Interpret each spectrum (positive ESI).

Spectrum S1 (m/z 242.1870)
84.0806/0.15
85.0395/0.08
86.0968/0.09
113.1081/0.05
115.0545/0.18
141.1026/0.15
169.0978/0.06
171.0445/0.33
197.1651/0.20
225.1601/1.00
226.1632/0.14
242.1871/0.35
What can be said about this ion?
Likely formula C12H23N3O2 ([M+H]+, ion C12H24N3O2+). RT = 5.5 min.
Candidates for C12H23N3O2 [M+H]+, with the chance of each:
3-(4-aminobutyl)-6-(2-methylpropyl)piperazine-2,5-dione, CC(C)CC1NC(=O)C(CCCCN)NC1=O: 40%
3-(4-aminobutyl)-6-[(2S)-butan-2-yl]piperazine-2,5-dione, CCC(C)C1NC(=O)C(CCCCN)NC1=O (in silico): 10%
none of these: 50%
Peaks:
m/z 84.0806 C5H10N+
m/z 85.0395 C3H5N2O+
m/z 86.0968 C5H12N+
m/z 113.1081 C6H13N2+
m/z 115.0545 C9H7+
m/z 141.1026 C7H13N2O+
m/z 169.0978 C8H13N2O2+
m/z 197.1651 C11H21N2O+
m/z 225.1601 C12H21N2O2+
m/z 242.1871 precursor

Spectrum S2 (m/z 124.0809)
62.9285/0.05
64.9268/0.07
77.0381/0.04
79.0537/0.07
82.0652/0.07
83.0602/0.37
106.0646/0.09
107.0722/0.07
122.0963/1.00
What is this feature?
No annotation. RT = 21.6 min

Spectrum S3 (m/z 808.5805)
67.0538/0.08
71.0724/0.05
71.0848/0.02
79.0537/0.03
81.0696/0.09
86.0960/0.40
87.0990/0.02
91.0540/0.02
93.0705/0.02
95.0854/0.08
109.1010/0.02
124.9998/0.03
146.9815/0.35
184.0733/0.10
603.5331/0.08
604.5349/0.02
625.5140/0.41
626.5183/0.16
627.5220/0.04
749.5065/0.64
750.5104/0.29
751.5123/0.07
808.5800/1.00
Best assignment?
The ion is C44H84NNaO8P+. Likely class: Glycerophospholipids. RT = 18.4 min.
Peaks:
m/z 67.0538 C5H7+
m/z 79.0537 C6H7+
m/z 81.0696 C6H9+
m/z 86.0960 C5H12N+
m/z 95.0854 C7H11+
m/z 146.9815 C2H5NaO4P+
m/z 749.5065 C41H75NaO8P+
m/z 808.5800 precursor

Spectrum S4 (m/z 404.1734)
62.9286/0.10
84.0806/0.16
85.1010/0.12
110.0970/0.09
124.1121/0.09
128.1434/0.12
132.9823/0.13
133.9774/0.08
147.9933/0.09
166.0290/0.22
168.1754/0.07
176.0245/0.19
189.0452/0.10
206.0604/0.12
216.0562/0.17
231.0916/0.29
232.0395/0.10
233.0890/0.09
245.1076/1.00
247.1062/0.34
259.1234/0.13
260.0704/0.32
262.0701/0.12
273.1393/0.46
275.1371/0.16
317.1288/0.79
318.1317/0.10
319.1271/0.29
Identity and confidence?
By mass alone: 168.1754 C11H22N+, 128.1434 C8H18N+, 124.1121 C8H14N+, 110.0970 C7H12N+, 85.1010 C6H13+, 84.0806 C5H10N+. Commonly read as 84.0806 (lysine or pipecolate immonium), though other structures fit. RT = 9.4 min

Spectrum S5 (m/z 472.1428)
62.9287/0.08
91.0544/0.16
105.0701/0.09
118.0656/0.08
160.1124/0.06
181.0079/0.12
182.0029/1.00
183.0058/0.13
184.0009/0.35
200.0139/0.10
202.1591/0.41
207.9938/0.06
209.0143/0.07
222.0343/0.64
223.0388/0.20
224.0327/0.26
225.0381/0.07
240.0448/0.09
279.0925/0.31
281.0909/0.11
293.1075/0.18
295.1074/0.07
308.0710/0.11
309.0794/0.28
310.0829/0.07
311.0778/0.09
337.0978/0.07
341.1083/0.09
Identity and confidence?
By mass alone: 160.1124 C11H14N+, 118.0656 C8H8N+, 105.0701 C8H9+, 91.0544 C7H7+. Commonly read as 91.0544 (benzyl or tropylium), though other structures fit. RT = 10.2 min

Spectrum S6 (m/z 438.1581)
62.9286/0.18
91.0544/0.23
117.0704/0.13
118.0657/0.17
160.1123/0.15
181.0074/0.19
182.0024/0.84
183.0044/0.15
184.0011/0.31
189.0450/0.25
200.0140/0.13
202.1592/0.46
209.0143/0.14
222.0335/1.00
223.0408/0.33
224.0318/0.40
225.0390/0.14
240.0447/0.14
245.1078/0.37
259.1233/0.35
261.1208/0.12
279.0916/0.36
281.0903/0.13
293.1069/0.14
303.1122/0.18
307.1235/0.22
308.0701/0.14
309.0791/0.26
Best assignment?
By mass alone: 160.1123 C11H14N+, 118.0657 C8H8N+, 117.0704 C9H9+, 91.0544 C7H7+. Commonly read as 91.0544 (benzyl or tropylium), though other structures fit. RT = 9.8 min

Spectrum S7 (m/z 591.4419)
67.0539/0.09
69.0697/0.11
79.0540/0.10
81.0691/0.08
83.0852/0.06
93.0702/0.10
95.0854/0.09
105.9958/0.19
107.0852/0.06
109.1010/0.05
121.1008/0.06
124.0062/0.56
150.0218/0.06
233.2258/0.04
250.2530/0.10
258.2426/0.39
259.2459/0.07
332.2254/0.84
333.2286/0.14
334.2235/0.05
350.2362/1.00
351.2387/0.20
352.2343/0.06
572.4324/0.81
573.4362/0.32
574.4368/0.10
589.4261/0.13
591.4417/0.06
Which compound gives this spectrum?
By mass alone: 107.0852 C8H11+, 95.0854 C7H11+, 93.0702 C7H9+, 83.0852 C6H11+, 79.0540 C6H7+, 69.0697 C5H9+. RT = 18.8 min

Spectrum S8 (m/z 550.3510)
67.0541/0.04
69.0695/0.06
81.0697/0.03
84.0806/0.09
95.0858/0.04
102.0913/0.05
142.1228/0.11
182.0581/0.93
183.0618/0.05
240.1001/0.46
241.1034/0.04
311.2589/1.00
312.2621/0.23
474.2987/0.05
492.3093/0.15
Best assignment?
Ion formula probably C27H53NO8P+. Likely class: Glycerophospholipids. RT = 16.7 min.
Candidates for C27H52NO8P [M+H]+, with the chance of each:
CCCCCCC=CCCCCCCCC(=O)OCC(O)COP(=O)(O)OCCNC(=O)CCCCC: 10%
none of these: 90%
Peaks:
m/z 69.0695 C5H9+
m/z 84.0806 C5H10N+
m/z 102.0913 C5H12NO+
m/z 142.1228 C8H16NO+
m/z 182.0581 C5H13NO4P+
m/z 311.2589 C19H35O3+
m/z 474.2987 C24H45NO6P+
m/z 492.3093 C24H47NO7P+

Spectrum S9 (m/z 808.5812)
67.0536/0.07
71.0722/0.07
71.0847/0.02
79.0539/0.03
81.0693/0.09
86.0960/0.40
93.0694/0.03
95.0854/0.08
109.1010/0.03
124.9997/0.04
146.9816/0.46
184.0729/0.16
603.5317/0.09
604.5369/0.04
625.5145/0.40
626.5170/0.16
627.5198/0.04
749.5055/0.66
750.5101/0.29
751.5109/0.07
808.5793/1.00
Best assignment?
The ion is C44H84NNaO8P+. Likely class: Glycerophospholipids. RT = 19.6 min.
Peaks:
m/z 67.0536 C5H7+
m/z 79.0539 C6H7+
m/z 81.0693 C6H9+
m/z 86.0960 C5H12N+
m/z 93.0694 C7H9+
m/z 95.0854 C7H11+
m/z 146.9816 C2H5NaO4P+
m/z 749.5055 C41H75NaO8P+
m/z 808.5793 precursor

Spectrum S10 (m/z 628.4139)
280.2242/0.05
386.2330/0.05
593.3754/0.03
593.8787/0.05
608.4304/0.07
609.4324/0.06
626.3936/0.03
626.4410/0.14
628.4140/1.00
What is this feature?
Ion formula probably C30H62NO10S+. A better scan would help confirm this. RT = 20.9 min

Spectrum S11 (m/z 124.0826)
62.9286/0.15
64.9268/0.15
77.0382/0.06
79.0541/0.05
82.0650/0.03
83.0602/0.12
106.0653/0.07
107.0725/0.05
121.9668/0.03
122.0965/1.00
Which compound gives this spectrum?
Unassigned. RT = 24.2 min

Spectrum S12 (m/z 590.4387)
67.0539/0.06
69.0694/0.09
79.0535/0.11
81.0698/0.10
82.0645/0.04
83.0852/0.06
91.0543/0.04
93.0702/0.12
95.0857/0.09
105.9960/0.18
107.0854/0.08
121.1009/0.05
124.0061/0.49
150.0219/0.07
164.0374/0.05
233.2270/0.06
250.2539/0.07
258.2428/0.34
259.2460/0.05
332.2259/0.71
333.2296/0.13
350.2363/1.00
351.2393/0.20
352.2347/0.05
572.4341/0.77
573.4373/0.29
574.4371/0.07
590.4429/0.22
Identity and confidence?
Ion formula probably C32H64NO6S+. RT = 18.8 min.
Candidates, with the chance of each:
CC(C)CCCCCCCCCC=CC(O)C(CS(=O)(=O)O)NC(=O)C(O)CCCCCCCCCCC(C)C as [M+H]+: 30%
RIF-1, CC(C)CCCCCCCCCCC(O)C(=O)NC(CS(=O)(=O)O)C(O)CC(O)CCCCCCCCCC(C)C as [M+H-H2O]+: 15%
CCCCCCCCCCCCC=CC(O)C(CS(=O)(=O)O)NC(=O)C(O)CCCCCCCCCCCCC as [M+H]+: 4%
none of these: 51%
Peaks:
m/z 67.0539 C5H7+
m/z 69.0694 C5H9+
m/z 79.0535 C6H7+
m/z 81.0698 C6H9+
m/z 82.0645 C5H8N+
m/z 83.0852 C6H11+
m/z 93.0702 C7H9+
m/z 95.0857 C7H11+
m/z 105.9960 C2H4NO2S+
m/z 107.0854 C8H11+
m/z 121.1009 C9H13+
m/z 124.0061 C2H6NO3S+
m/z 150.0219 C4H8NO3S+
m/z 164.0374 C5H10NO3S+
m/z 233.2270 C17H29+
m/z 250.2539 C17H32N+
m/z 258.2428 C15H32NO2+
m/z 332.2259 C17H34NO3S+
m/z 350.2363 C17H36NO4S+
m/z 572.4341 C32H62NO5S+
m/z 590.4429 precursor

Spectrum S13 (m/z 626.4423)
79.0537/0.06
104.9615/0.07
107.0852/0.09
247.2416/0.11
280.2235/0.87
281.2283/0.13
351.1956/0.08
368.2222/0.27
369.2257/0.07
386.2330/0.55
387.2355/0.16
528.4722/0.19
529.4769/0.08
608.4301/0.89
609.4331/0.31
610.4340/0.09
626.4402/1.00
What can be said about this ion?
Ion formula probably C33H65NNaO6S+. This ion alone may not settle the call. RT = 20.7 min.
Peaks:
m/z 79.0537 C6H7+
m/z 104.9615 H2NaO3S+
m/z 107.0852 C8H11+
m/z 280.2235 C15H31NNaO2+
m/z 351.1956 C18H32NaO3S+
m/z 368.2222 C18H35NNaO3S+
m/z 528.4722 C33H63NNaO2+
m/z 608.4301 C33H63NNaO5S+
m/z 626.4402 precursor

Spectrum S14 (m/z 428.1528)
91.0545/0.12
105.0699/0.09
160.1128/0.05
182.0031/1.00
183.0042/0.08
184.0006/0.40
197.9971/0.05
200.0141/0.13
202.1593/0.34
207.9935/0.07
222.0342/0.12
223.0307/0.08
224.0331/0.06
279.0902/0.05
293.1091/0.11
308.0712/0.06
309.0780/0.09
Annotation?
By mass alone: 160.1128 C11H14N+, 105.0699 C8H9+, 91.0545 C7H7+. RT = 10.2 min

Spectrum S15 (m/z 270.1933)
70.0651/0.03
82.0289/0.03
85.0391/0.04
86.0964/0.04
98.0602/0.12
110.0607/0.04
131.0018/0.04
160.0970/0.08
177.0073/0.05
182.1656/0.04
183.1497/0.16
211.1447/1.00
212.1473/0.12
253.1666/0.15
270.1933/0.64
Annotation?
Tentatively cyclo(L-Leu-Arg), CC(C)CC1NC(=O)C(CCCNC(=N)N)NC1=O or a related isomer (C12H23N5O2, [M+H]+). Likely class: Carboxylic acids and derivatives. RT = 6.0 min.
Candidates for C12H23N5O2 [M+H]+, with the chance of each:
cyclo(L-Leu-Arg), CC(C)CC1NC(=O)C(CCCNC(=N)N)NC1=O: 36%
CCC(C)C1NC(=O)C(CCCNC(=N)N)NC1=O (in silico): 8%
none of these: 56%
Peaks:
m/z 86.0964 C5H12N+
m/z 98.0602 C5H8NO+
m/z 183.1497 C10H19N2O+
m/z 211.1447 C11H19N2O2+
m/z 253.1666 C12H21N4O2+
m/z 270.1933 precursor

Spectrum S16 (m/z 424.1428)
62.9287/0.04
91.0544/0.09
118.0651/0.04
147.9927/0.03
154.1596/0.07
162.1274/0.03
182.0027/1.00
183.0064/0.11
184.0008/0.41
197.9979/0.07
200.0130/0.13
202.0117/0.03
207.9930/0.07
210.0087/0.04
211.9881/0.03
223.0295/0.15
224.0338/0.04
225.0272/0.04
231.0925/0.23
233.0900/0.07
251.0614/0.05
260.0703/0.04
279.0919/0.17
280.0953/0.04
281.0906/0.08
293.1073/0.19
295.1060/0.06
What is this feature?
By mass alone: 154.1596 C10H20N+, 91.0544 C7H7+. RT = 9.1 min

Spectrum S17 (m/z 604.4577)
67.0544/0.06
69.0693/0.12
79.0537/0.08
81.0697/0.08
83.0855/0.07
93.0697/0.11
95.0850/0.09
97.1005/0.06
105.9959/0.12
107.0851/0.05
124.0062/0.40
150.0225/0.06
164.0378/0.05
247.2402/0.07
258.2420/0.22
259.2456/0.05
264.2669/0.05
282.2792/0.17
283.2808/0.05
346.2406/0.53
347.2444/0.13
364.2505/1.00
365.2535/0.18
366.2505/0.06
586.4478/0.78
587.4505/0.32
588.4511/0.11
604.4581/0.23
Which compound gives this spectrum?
Likely formula C33H65NO6S ([M+H]+, ion C33H66NO6S+). RT = 20.6 min.
Candidates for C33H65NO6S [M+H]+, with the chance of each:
CC(C)CCCCCCCCCCC=CC(O)C(CS(=O)(=O)O)NC(=O)C(O)CCCCCCCCCCC(C)C (in silico): 13%
CCCCCCCCCCCCCC=CC(O)C(CS(=O)(=O)O)NC(=O)C(O)CCCCCCCCCCCCC: 9%
none of these: 78%
Peaks:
m/z 67.0544 C5H7+
m/z 69.0693 C5H9+
m/z 79.0537 C6H7+
m/z 81.0697 C6H9+
m/z 83.0855 C6H11+
m/z 93.0697 C7H9+
m/z 95.0850 C7H11+
m/z 97.1005 C7H13+
m/z 105.9959 C2H4NO2S+
m/z 107.0851 C8H11+
m/z 124.0062 C2H6NO3S+
m/z 150.0225 C4H8NO3S+
m/z 164.0378 C5H10NO3S+
m/z 247.2402 C18H31+
m/z 258.2420 C15H32NO2+
m/z 264.2669 C18H34N+
m/z 282.2792 C18H36NO+
m/z 346.2406 C18H36NO3S+
m/z 364.2505 C18H38NO4S+
m/z 586.4478 C33H64NO5S+
m/z 604.4581 precursor

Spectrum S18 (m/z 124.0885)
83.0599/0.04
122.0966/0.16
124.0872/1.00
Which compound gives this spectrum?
Ion formula probably C6H10N3+. RT = 17.1 min

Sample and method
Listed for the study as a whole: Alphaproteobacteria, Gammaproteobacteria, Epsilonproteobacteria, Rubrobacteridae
Acquired on: maXis
Extract: acetone extract of biomass
Material: bacterial cells
Method: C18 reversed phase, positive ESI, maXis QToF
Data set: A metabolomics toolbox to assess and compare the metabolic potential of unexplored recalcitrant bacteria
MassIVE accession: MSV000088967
